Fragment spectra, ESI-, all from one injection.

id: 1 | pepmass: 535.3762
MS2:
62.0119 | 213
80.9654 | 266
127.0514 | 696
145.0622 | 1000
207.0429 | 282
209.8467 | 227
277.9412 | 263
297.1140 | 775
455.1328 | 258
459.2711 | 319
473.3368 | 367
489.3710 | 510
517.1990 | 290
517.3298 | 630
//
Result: Best ion formula, uncertain: C30H51N2O6-. A better scan would help confirm this. It comes off at 4.0 min. CE 30.

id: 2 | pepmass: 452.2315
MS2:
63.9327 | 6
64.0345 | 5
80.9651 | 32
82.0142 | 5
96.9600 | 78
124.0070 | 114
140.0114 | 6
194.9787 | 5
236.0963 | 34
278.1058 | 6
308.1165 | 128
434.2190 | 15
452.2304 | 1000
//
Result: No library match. Tentative formulas, best first: C20H38NO8S- 0.61. Top candidate: [M-H]- of C20H39NO8S. Under C20H38NO8S-: fragments: 308.1165 C12H22NO6S-, 278.1058 C11H20NO5S-, 236.0963 C9H18NO4S-, 124.0070 C2H6NO3S-, 96.9600 HO4S-, 80.9651 HO3S-. It comes off at 4.0 min. CE 30.

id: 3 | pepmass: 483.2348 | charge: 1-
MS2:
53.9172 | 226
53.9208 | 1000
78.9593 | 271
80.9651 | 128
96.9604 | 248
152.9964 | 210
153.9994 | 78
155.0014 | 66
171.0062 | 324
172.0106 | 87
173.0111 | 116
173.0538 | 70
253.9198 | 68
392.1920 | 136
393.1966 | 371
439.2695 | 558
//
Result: Best ion formula, uncertain: C21H40O10P-. A better scan would help confirm this. Some main peaks are unassigned, so the spectrum may be mixed. It comes off at 4.0 min. CE 30.

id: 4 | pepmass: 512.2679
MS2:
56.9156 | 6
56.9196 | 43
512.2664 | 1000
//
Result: Best ion formula, uncertain: C26H42NO7S-. This ion alone may not settle the call. It comes off at 4.0 min. CE 30.

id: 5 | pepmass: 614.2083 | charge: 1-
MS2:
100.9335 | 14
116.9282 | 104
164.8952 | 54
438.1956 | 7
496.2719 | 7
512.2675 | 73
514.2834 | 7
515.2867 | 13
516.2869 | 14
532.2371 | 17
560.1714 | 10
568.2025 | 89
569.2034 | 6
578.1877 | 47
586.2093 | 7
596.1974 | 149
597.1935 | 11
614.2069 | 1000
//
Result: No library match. Formula: undetermined. Precursor loses H2O to 596.1974, 2 H2O to 578.1877, CH2O2 to 568.2025. It comes off at 4.0 min. CE 30.

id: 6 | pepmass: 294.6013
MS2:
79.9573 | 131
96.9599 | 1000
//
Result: Likely inorganic or metal-containing ion. A better scan would help confirm this. It comes off at 4.0 min. CE 30.

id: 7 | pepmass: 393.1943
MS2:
79.9572 | 134
80.9651 | 15 "HO3S-"
191.0742 | 15 "C8H15O3S-"
263.0952 | 36 "C11H19O5S-"
295.2279 | 7 "C18H31O3- (H2O4S lost)"
313.1076 | 21
329.2326 | 19 "C18H33O5- (O2S lost)"
393.1937 | 1000 "precursor"
//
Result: C18H33O7S-; most likely C18H34O7S as [M-H]-. No structure assigned. It comes off at 4.1 min. CE 30.

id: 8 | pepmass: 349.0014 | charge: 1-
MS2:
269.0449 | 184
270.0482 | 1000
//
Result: Best ion formula, uncertain: C15H9O8S-. Some main peaks are unassigned, so the spectrum may be mixed. It comes off at 4.1 min. CE 30.

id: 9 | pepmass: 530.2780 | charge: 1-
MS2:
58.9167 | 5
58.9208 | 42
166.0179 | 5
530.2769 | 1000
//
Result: Best ion formula, uncertain: C26H44NO8S-. A better scan would help confirm this. It comes off at 4.1 min. CE 30.

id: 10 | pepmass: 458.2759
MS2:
128.0350 | 1000 "C5H6NO3-"
329.2326 | 79 "C18H33O5-"
//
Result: C23H40NO8-; most likely C23H41NO8 as [M-H]-. No structure assigned. It comes off at 4.1 min. CE 30.

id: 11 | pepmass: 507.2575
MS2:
73.0294 | 172 "C3H5O2-"
85.0293 | 161 "C4H5O2-"
87.0086 | 1000 "C3H3O3-"
103.0398 | 183 "C4H7O3-"
113.0241 | 109 "C5H5O3-"
115.0034 | 151 "C4H3O4-"
157.0139 | 171 "C6H5O5-"
175.0245 | 378 "C6H7O6-"
279.2323 | 122 "C18H31O2-"
//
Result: C27H39O9-; most likely C27H40O9 as [M-H]-. No structure assigned. A better scan would help confirm this. It comes off at 4.1 min. CE 30.

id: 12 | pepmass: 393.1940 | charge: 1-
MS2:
72.9038 | 47
79.9572 | 1000
80.9567 | 41
80.9647 | 109 "HO3S-"
99.9634 | 43
130.0866 | 75
191.0734 | 68 "C8H15O3S-"
192.0775 | 100
263.0945 | 121 "C11H19O5S-"
264.0974 | 153
314.1080 | 115
330.2334 | 111
349.1989 | 48
393.1940 | 410 "precursor"
//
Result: C18H33O7S-; most likely C18H34O7S as [M-H]-. No structure assigned. A better scan would help confirm this. It comes off at 4.1 min. CE 30.

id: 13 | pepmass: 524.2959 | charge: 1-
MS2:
78.9589 | 112 "O3P-"
152.9954 | 1000 "C3H6O5P-"
437.2663 | 452 "C21H42O7P- (C3H5NO2 lost)"
444.1086 | 41
//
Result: Tentatively the lipid LPS 18:0 (C24H48NO9P, [M-H]-). It comes off at 4.1 min. CE 30.

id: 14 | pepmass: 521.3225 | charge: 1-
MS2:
55.9246 | 10
57.9258 | 43
114.0195 | 36 "C4H4NO3-"
131.0459 | 55 "C4H7N2O3-"
406.2942 | 27
503.3114 | 224 "C28H43N2O6- (H2O lost)"
504.3160 | 16
521.3229 | 1000 "precursor"
//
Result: [M-H]- of C28H46N2O7; probably Asn-CA, CC(CCC(=O)NC(CC(N)=O)C(=O)O)C1CCC2C3C(O)CC4CC(O)CCC4(C)C3CC(O)C12C or a near isomer. It comes off at 4.1 min. CE 30.

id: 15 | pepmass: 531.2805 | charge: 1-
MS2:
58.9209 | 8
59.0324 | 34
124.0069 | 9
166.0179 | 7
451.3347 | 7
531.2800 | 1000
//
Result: Best ion formula, uncertain: C26H44NO8S-. The selected precursor is its M+1 isotope peak. It comes off at 4.1 min. CE 30.

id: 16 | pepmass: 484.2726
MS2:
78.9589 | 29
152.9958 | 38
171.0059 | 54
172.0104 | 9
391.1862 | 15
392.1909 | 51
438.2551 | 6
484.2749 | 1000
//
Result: Best ion formula, uncertain: C25H42NO6S-. This ion alone may not settle the call. It comes off at 4.1 min. CE 30.

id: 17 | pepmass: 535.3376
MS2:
127.0510 | 591 "C5H7N2O2-"
145.0616 | 963 "C5H9N2O3-"
145.0980 | 1000 "C6H13N2O2-"
473.3362 | 326 "C28H45N2O4- (CH2O3 lost)"
517.3260 | 553 "C29H45N2O6- (H2O lost)"
//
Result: [M-H]- of C29H48N2O7; probably Gln-CA, CC(CCC(=O)NC(CCC(N)=O)C(=O)O)C1CCC2C3C(O)CC4CC(O)CCC4(C)C3CC(O)C12C or a near isomer. The spectrum may be mixed. It comes off at 4.1 min. CE 30.

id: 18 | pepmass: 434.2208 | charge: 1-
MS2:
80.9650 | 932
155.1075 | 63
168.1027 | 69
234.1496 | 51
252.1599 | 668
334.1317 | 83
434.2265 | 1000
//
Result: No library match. Tentative formulas, best first: C20H36NO7S- 0.60. Under C20H36NO7S-: assigned ions: 334.1317 C14H24NO6S-, 252.1599 C14H22NO3-, 234.1496 C14H20NO2-, 168.1027 C9H14NO2-, 155.1075 C9H15O2-, 80.9650 HO3S-. It comes off at 4.1 min. CE 30.

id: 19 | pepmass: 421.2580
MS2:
59.0137 | 11 "C2H3O2-"
385.2369 | 18 "C24H33O4- (2 H2O lost)"
401.2317 | 20
403.2482 | 20 "C24H35O5- (H2O lost)"
419.2423 | 15
421.2579 | 1000 "precursor"
//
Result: The ion is C24H37O6-. A better scan would help confirm this. It comes off at 4.1 min. CE 30.

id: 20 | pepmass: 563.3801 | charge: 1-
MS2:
131.0823 | 62 "C5H11N2O2-"
173.1041 | 290 "C6H13N4O2-"
174.1080 | 55
503.3571 | 18
504.3492 | 36
521.3589 | 247 "C29H49N2O6- (CH2N2 lost)"
522.3619 | 425
546.3526 | 18 "C30H48N3O6- (NH3 lost)"
547.3552 | 50
563.3803 | 1000 "precursor"
//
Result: The ion is C30H51N4O6-. It comes off at 4.1 min. CE 30.

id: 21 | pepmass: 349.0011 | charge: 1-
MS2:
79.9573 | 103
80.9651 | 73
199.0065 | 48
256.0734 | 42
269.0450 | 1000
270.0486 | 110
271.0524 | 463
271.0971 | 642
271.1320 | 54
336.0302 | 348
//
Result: C15H9O8S-; most likely C15H10O8S as [M-H]-. No structure assigned. Some main peaks are unassigned, so the spectrum may be mixed. It comes off at 4.1 min. CE 30.

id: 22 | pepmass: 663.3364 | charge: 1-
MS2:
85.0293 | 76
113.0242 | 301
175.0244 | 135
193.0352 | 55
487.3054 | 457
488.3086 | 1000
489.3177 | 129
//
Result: C35H51O12-; most likely C35H52O12 as [M-H]-. No structure assigned. It comes off at 4.1 min. CE 30.

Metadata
Source: Mus musculus
Instrument: Thermo Orbitrap Exploris 120
Sample: extract: 80% methanol-water; dose: 24 mg/kg; material: ileal contents; time: 8 weeks; strain: C57BL/6J; treatment: sodium fluoride (gavage)
Project: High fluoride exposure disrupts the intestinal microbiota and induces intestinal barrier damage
